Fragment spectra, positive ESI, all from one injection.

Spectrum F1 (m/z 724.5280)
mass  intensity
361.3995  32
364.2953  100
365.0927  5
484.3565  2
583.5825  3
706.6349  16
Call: Probably PE 36:3, C41H76NO8P, as [M+H-H2O]+. Confidence 0.71. Retention 55.2 min.

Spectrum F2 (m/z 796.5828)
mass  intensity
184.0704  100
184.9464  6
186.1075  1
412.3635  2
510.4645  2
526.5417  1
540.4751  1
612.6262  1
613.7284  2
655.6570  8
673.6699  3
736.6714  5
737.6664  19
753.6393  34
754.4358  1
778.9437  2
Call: Best ion formula, uncertain: C45H83NO8P+. Retention 55.3 min.

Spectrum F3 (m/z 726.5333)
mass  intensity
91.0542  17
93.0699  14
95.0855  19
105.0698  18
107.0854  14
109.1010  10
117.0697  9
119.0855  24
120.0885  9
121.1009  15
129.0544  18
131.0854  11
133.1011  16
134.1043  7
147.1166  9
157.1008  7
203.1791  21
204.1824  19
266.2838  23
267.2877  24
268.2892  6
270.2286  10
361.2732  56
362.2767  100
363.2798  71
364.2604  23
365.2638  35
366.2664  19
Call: Low-mass fragments fit 133.1011 C10H13+, 121.1009 C9H13+, 119.0855 C9H11+, 107.0854 C8H11+, 105.0698 C8H9+, 95.0855 C7H11+, 93.0699 C7H9+, 91.0542 C7H7+. Often a marker: 91.0542 (benzyl or tropylium); isomers are possible. Formula: undetermined. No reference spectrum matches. Retention 55.5 min.

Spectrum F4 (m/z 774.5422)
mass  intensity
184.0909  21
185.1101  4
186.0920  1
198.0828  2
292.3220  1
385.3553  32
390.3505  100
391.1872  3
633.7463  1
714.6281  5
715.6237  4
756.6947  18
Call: The ion is C45H77NO7P+. Likely class: Glycerophospholipids. A better scan would help confirm this. Confidence 0.97. Retention 55.6 min.

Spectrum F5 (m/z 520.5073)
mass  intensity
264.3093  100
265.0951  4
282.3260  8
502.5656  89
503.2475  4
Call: The ion is C34H66NO2+. A better scan would help confirm this. Some main peaks are unassigned, so the spectrum may be mixed. Retention 55.6 min.

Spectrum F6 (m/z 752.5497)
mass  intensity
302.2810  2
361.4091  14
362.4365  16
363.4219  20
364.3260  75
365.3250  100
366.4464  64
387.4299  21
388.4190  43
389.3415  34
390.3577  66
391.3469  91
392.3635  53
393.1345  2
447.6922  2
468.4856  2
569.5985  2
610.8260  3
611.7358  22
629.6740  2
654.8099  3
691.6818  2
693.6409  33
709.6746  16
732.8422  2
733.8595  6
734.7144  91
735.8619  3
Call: Best ion formula, uncertain: C43H77NO7P+. What was isolated is the M+2 isotope of that ion. Retention 55.8 min.

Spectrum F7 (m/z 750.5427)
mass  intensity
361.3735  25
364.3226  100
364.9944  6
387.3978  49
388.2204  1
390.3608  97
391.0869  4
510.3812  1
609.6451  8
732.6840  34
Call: The ion is C43H77NO7P+. Likely class: Glycerophospholipids. A better scan would help confirm this. Confidence 0.97. Retention 55.8 min.

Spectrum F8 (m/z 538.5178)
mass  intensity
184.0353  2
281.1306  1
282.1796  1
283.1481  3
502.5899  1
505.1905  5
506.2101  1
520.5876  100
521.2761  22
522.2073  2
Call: Best ion formula, uncertain: C34H68NO3+. A better scan would help confirm this. Some main peaks are unassigned, so the spectrum may be mixed. Retention 55.9 min.

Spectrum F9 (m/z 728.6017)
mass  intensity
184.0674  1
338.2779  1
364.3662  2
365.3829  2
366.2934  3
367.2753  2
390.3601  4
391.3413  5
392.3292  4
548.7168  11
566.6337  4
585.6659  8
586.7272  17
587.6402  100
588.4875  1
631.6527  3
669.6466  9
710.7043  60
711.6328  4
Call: Best ion formula, uncertain: C42H82NO8+. A better scan would help confirm this. Retention 56.0 min.

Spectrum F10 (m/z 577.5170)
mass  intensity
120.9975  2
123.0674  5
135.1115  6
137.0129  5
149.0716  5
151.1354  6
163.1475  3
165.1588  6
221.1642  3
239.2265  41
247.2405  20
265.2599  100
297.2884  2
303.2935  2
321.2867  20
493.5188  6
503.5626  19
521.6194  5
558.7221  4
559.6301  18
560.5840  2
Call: The ion is C37H69O4+. A better scan would help confirm this. Retention 56.0 min.

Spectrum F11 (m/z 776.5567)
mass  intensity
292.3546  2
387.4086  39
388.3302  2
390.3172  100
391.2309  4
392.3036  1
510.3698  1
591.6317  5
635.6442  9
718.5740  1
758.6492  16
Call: Best ion formula, uncertain: C45H79NO7P+. Confidence 0.69. Retention 56.1 min.

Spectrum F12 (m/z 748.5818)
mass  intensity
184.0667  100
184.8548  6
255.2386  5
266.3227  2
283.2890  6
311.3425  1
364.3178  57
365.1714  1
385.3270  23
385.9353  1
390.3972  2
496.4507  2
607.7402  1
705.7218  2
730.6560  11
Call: Best ion formula, uncertain: C41H83NO8P+. A better scan would help confirm this. Some main peaks are unassigned, so the spectrum may be mixed. Retention 56.1 min.

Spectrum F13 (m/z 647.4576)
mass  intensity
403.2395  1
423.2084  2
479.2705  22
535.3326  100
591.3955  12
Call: Mass differences fit C4H8 to 591.3955. Likely Irgafos 168, CC(C)(C)c1ccc(OP(Oc2ccc(C(C)(C)C)cc2C(C)(C)C)Oc2ccc(C(C)(C)C)cc2C(C)(C)C)c(C(C)(C)C)c1 or a close isomer (C42H63O3P, [M+H]+). Likely class: Benzene and substituted derivatives. Confidence 0.72. Retention 56.2 min.
Ranked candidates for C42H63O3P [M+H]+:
  Irgafos 168, CC(C)(C)c1ccc(OP(Oc2ccc(C(C)(C)C)cc2C(C)(C)C)Oc2ccc(C(C)(C)C)cc2C(C)(C)C)c(C(C)(C)C)c1 (0.41)
  other (0.59)

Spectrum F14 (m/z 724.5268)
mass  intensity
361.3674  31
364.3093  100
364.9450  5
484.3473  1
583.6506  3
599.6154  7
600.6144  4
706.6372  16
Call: The ion is C41H75NO7P+. Likely class: Glycerophospholipids. A better scan would help confirm this. Confidence 0.98. Retention 56.3 min.

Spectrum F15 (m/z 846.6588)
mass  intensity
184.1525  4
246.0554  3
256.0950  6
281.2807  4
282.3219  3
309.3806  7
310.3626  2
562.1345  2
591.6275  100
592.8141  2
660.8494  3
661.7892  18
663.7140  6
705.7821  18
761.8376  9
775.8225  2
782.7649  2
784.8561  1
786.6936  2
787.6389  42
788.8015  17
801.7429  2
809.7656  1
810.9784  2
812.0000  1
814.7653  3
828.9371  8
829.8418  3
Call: Best ion formula, uncertain: C54H88NO6+. A better scan would help confirm this. Confidence 0.78. Retention 56.3 min.

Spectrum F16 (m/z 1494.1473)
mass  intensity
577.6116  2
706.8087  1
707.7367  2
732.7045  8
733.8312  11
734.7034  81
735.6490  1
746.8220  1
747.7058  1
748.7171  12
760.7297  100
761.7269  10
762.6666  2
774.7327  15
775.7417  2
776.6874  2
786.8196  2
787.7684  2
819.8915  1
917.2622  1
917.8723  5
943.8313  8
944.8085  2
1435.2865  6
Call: Best ion formula, uncertain: C80H164N2NaO16P2+. Another ion of the same compound would help confirm this. Some main peaks are unassigned, so the spectrum may be mixed. Retention 56.3 min.

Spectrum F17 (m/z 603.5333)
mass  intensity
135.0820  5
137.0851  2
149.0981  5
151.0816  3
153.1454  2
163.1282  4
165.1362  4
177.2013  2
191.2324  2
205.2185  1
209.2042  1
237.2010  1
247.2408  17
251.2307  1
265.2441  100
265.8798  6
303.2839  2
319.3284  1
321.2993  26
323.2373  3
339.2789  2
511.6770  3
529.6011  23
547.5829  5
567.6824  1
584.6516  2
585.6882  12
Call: Best ion formula, uncertain: C39H71O4+. Retention 56.5 min.

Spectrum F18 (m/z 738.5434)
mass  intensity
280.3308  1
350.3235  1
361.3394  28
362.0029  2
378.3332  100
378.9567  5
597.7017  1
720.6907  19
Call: The ion is C42H77NO7P+. A better scan would help confirm this. Retention 56.5 min.

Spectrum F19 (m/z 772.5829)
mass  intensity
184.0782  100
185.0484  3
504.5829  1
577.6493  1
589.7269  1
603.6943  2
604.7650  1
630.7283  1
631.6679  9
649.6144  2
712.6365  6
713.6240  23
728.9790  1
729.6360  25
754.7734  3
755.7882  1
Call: The ion is C43H83NO8P+. Some main peaks are unassigned, so the spectrum may be mixed. Retention 56.5 min.

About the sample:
Organism: Homo sapiens
Instrument: LTQ Orbitrap Velos
Sample metadata: time: 48 h; method: lipidomics LC-MS/MS, HSST3 column, positive mode; material: primary lung fibroblasts; treatment: icMERS-CoV infection
Data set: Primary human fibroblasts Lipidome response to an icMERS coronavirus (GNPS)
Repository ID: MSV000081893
